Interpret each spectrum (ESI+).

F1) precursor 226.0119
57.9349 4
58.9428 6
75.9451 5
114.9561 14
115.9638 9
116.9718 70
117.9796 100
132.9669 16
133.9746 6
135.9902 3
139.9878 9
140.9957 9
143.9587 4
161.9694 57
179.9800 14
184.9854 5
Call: Reads as inorganic or metal-containing ion. Estimated probability 0.80. It comes off at 6.4 min.

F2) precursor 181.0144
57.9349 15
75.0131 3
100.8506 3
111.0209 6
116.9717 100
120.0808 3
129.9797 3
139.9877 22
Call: Reads as inorganic or metal-containing ion. Estimated probability 0.80. It comes off at 6.4 min.

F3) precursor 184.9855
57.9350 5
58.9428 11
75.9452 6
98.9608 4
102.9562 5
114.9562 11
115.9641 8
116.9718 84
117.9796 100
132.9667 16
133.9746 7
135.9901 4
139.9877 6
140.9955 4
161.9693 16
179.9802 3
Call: Reads as inorganic or metal-containing ion. Estimated probability 0.80. It comes off at 6.4 min.

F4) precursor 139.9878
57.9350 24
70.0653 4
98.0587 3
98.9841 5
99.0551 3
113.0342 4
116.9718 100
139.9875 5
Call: Reads as inorganic or metal-containing ion. A better scan would help confirm this. Estimated probability 0.78. It comes off at 6.4 min.

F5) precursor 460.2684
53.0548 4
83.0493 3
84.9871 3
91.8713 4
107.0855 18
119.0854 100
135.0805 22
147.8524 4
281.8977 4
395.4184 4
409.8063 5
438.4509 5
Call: Ranked ion formulas (unconfirmed): C26H38NO6+, score 0.57. If C26H38NO6+: assigned ions: 135.0805 C9H11O+, 119.0854 C9H11+, 107.0855 C8H11+. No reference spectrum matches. It comes off at 6.5 min.

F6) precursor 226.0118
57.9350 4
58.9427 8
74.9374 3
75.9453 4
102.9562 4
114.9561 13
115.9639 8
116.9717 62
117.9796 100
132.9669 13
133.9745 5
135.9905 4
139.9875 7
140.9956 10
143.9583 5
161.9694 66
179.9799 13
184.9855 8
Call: Reads as inorganic or metal-containing ion. Estimated probability 0.80. It comes off at 6.5 min.

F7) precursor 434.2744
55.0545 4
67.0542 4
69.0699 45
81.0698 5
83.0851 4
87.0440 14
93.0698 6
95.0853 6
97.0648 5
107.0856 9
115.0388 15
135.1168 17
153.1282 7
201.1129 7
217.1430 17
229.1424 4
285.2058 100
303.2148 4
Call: Likely formula C21H36O8 ([M+NH4]+, ion C21H40NO8+). Estimated probability 0.88. It comes off at 6.5 min.
Fragment ions: m/z 285.2058 C16H29O4+ loss of C5H11NO4; m/z 229.1424 C12H21O4+; m/z 217.1430 C11H21O4+; m/z 153.1282 C10H17O+; m/z 135.1168 C10H15+; m/z 115.0388 C5H7O3+; m/z 107.0856 C8H11+; m/z 97.0648 C6H9O+; m/z 95.0853 C7H11+; m/z 93.0698 C7H9+; m/z 87.0440 C4H7O2+; m/z 83.0851 C6H11+; m/z 81.0698 C6H9+; m/z 69.0699 C5H9+; m/z 67.0542 C5H7+; m/z 55.0545 C4H7+
Candidates for C21H36O8 [M+NH4]+, with the chance of each: CC(C)(COC(=O)CCCCCCCCCC(=O)O)COC(=O)CCCC(=O)O (in silico): 0.11; none of these: 0.89

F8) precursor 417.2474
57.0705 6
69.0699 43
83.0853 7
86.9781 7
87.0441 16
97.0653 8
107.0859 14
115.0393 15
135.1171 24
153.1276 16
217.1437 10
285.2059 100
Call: Likely formula C21H36O8 ([M+H]+, ion C21H37O8+). Estimated probability 0.87. It comes off at 6.5 min.
Fragment ions: m/z 285.2059 C16H29O4+ loss of C5H8O4; m/z 217.1437 C11H21O4+; m/z 153.1276 C10H17O+; m/z 135.1171 C10H15+; m/z 115.0393 C5H7O3+; m/z 107.0859 C8H11+; m/z 97.0653 C6H9O+; m/z 87.0441 C4H7O2+; m/z 83.0853 C6H11+; m/z 69.0699 C5H9+; m/z 57.0705 C4H9+
Candidates for C21H36O8 [M+H]+, with the chance of each: CC(C)(COC(=O)CCCCCCCCCC(=O)O)COC(=O)CCCC(=O)O (in silico): 0.18; none of these: 0.82

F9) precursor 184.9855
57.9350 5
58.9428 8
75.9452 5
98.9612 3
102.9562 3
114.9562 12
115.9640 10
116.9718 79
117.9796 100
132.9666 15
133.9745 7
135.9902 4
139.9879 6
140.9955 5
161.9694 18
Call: Reads as inorganic or metal-containing ion. Estimated probability 0.80. It comes off at 6.5 min.

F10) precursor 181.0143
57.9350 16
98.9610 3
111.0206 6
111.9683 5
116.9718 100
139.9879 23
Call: Reads as inorganic or metal-containing ion. Estimated probability 0.80. It comes off at 6.5 min.

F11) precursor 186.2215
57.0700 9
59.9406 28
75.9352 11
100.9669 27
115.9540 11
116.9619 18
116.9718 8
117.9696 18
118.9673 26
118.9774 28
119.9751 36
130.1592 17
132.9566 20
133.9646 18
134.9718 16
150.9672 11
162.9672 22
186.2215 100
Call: Composition C12H28N+; not identified further. Some main peaks are unassigned, so the spectrum may be mixed. It comes off at 6.5 min.

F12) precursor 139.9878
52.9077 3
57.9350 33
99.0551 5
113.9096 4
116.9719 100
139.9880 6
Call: Reads as inorganic or metal-containing ion. Estimated probability 0.80. It comes off at 6.5 min.

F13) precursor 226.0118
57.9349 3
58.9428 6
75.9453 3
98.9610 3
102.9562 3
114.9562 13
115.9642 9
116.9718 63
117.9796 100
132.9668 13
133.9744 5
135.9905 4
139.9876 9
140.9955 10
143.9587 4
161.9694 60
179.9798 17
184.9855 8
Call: Reads as inorganic or metal-containing ion. Estimated probability 0.80. It comes off at 6.5 min.

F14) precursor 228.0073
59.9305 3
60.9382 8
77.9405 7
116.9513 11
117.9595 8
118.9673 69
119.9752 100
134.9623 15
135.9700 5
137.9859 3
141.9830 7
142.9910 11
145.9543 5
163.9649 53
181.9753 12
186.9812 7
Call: Reads as inorganic or metal-containing ion. Estimated probability 0.80. It comes off at 6.6 min.

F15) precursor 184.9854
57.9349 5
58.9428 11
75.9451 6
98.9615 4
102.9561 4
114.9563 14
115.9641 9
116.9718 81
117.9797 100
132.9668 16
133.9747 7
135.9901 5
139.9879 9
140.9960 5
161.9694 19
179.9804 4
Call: Reads as inorganic or metal-containing ion. Estimated probability 0.80. It comes off at 6.6 min.

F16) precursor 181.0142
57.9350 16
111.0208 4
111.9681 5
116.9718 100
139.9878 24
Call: Reads as inorganic or metal-containing ion. Estimated probability 0.80. It comes off at 6.6 min.

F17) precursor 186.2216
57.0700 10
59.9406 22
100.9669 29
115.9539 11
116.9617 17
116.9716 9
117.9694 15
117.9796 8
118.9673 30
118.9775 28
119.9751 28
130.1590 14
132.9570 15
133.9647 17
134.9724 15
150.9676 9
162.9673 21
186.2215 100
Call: Composition C12H28N+; not identified further. Some main peaks are unassigned, so the spectrum may be mixed. It comes off at 6.6 min.

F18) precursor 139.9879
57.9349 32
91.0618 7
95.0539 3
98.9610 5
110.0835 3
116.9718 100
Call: Reads as inorganic or metal-containing ion. Estimated probability 0.80. It comes off at 6.6 min.

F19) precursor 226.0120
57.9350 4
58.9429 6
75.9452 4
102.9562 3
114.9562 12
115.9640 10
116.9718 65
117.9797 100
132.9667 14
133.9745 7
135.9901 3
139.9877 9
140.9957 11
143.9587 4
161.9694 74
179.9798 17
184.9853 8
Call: Reads as inorganic or metal-containing ion. Estimated probability 0.80. It comes off at 6.6 min.

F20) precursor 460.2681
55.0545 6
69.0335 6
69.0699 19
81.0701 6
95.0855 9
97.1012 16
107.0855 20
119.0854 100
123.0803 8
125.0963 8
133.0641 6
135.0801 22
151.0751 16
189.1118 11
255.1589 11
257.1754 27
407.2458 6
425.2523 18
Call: Ion formula probably C26H38NO6+. A better scan would help confirm this. Estimated probability 0.64. It comes off at 6.6 min.
Fragment ions: m/z 257.1754 C14H25O4+; m/z 255.1589 C14H23O4+; m/z 189.1118 C9H17O4+; m/z 151.0751 C9H11O2+; m/z 135.0801 C9H11O+; m/z 133.0641 C9H9O+; m/z 125.0963 C8H13O+; m/z 123.0803 C8H11O+; m/z 119.0854 C9H11+; m/z 107.0855 C8H11+; m/z 97.1012 C7H13+; m/z 95.0855 C7H11+; m/z 81.0701 C6H9+; m/z 69.0699 C5H9+; m/z 69.0335 C4H5O+; m/z 55.0545 C4H7+

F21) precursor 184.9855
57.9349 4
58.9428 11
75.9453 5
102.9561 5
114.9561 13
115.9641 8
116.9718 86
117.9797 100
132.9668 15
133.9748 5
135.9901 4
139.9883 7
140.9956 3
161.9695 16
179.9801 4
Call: Reads as inorganic or metal-containing ion. Estimated probability 0.80. It comes off at 6.6 min.

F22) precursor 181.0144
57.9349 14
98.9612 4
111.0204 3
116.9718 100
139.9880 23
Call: Reads as inorganic or metal-containing ion. Estimated probability 0.80. It comes off at 6.6 min.

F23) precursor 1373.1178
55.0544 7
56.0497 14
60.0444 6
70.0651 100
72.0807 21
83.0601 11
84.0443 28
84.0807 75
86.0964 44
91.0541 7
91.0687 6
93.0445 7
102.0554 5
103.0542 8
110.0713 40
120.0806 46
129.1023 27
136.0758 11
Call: By mass alone: 136.0758 C8H10NO+, 129.1023 C6H13N2O+, 120.0806 C8H10N+, 110.0713 C5H8N3+, 103.0542 C8H7+, 93.0445 C5H5N2+, 91.0541 C7H7+, 86.0964 C5H12N+, 84.0807 C5H10N+, 84.0443 C4H6NO+, 83.0601 C4H7N2+, 72.0807 C4H10N+, 70.0651 C4H8N+, 60.0444 C2H6NO+, 56.0497 C3H6N+, 55.0544 C4H7+. Possible markers: 120.0806 (phenylalanine immonium), 110.0713 (histidine immonium), 86.0964 (leucine or isoleucine immonium). No formula scored well. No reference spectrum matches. It comes off at 6.6 min.

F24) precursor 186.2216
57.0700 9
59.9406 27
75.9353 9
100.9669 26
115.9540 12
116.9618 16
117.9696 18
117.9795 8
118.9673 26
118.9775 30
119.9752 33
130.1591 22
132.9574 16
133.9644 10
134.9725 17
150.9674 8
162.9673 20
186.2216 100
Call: Composition C12H28N+; not identified further. Some main peaks are unassigned, so the spectrum may be mixed. It comes off at 6.6 min.

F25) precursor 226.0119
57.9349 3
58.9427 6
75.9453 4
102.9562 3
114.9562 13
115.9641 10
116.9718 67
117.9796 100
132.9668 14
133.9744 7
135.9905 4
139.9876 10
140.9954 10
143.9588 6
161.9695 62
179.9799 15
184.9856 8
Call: Reads as inorganic or metal-containing ion. Estimated probability 0.80. It comes off at 6.6 min.

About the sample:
Sample origin: Mus musculus
MS platform: Q Exactive
This injection: extract: 70% methanol; genotype: wild type; material: blood serum
Study: BAAT knockout mouse metabolome
